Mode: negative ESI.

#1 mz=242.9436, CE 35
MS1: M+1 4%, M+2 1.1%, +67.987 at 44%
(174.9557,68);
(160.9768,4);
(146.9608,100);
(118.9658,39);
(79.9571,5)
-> Likely inorganic or metal-containing ion. This scan alone may not settle the call. Confidence 0.78. RT = 493 s

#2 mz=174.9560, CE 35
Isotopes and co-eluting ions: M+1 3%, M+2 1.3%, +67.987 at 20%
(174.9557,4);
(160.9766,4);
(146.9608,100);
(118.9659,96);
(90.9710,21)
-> Reads as calcium adduct ion (CaC3H3O6-). Confidence 0.89. RT = 495 s

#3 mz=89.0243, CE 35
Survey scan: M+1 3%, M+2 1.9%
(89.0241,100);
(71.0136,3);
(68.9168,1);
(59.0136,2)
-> [M-H]- of C3H6O3; best candidate, uncertain: Dihydroxyacetone, O=C(CO)CO. Confidence 0.53. RT = 495 s.
Annotated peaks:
  89.0241 C3H5O3- (precursor)
  71.0136 C3H3O2-
  59.0136 C2H3O2-
Structure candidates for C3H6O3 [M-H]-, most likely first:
  0.53 Dihydroxyacetone, O=C(CO)CO
  0.24 Lactic acid, CC(O)C(=O)O
  0.05 2-methyloxirane-2,3-diol, CC1(O)OC1O
  0.18 other

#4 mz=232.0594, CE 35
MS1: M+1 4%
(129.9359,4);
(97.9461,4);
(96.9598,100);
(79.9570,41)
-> Likely inorganic or metal-containing ion. Confidence 0.80. RT = 494 s

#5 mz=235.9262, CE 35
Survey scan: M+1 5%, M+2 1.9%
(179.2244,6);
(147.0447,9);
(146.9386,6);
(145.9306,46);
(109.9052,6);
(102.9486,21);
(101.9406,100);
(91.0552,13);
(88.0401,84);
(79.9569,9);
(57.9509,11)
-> Likely inorganic or metal-containing ion. Confidence 0.80. RT = 494 s

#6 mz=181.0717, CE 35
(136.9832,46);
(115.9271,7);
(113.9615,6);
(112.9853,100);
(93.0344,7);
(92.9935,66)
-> Best ion formula, uncertain: C6H13O6-. Some main peaks are unassigned, so the spectrum may be mixed. The spectrum may be mixed. RT = 492 s

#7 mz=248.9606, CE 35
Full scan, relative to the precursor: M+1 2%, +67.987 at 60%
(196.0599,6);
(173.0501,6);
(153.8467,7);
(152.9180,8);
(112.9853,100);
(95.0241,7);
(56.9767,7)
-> Likely inorganic or metal-containing ion. Confidence 0.65. RT = 494 s

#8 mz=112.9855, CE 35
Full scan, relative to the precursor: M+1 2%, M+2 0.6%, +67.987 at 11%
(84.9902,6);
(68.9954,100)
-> Likely Trifluoroacetic acid, O=C(O)C(F)(F)F (C2HF3O2, [M-H]-). Class: Carboxylic acids and derivatives. Confidence 0.81. RT = 495 s.
Annotated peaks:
  84.9902 CF3O-
  68.9954 CF3-
Structure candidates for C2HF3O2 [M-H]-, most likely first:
  0.81 Trifluoroacetic acid, O=C(O)C(F)(F)F
  0.19 other

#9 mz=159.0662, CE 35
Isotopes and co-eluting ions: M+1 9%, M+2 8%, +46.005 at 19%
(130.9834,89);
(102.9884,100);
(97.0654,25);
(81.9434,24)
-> The ion is C7H11O4-. This scan alone may not settle the call. Some main peaks are unassigned, so the spectrum may be mixed. RT = 494 s

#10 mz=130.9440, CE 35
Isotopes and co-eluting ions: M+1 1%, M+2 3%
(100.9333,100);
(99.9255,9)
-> Likely inorganic or metal-containing ion. Confidence 0.80. RT = 493 s

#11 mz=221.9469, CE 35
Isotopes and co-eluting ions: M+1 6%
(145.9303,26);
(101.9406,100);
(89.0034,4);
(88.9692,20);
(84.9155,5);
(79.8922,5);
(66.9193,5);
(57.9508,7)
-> Likely inorganic or metal-containing ion. Confidence 0.80. RT = 491 s

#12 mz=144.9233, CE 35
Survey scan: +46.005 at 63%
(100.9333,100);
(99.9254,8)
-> Likely inorganic or metal-containing ion. Confidence 0.80. RT = 492 s

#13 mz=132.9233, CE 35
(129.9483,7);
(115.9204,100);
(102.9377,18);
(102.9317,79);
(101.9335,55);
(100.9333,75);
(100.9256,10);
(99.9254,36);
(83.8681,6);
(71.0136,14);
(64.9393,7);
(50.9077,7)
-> Likely inorganic or metal-containing ion. Confidence 0.80. RT = 493 s

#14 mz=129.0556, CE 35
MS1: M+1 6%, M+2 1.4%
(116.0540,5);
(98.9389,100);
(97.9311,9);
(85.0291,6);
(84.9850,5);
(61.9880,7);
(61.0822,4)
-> Best ion formula, uncertain: C6H9O3-. Another ion of the same compound would help confirm this. Some main peaks are unassigned, so the spectrum may be mixed. RT = 492 s

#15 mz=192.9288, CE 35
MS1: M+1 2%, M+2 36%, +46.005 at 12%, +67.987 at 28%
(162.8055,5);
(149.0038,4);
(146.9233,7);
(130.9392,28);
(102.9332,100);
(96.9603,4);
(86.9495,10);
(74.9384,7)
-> Likely inorganic or metal-containing ion. Confidence 0.80. RT = 494 s

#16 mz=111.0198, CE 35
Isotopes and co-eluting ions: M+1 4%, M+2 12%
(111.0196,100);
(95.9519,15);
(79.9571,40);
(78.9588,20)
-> Likely inorganic or metal-containing ion. Confidence 0.80. RT = 493 s

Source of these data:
Species: Homo sapiens
MS platform: Thermo Fusion Tribrid Orbitrap
Material: colon biopsy
Clinical group: non-IBD control
Treatment: none (non-IBD control)
Run details: chromatography: Reversed phase; ACQUITY UPLC CSH C18 (100 x 1 mm, 1.7 um); factor: Control; sample source: Biopsy
Dataset: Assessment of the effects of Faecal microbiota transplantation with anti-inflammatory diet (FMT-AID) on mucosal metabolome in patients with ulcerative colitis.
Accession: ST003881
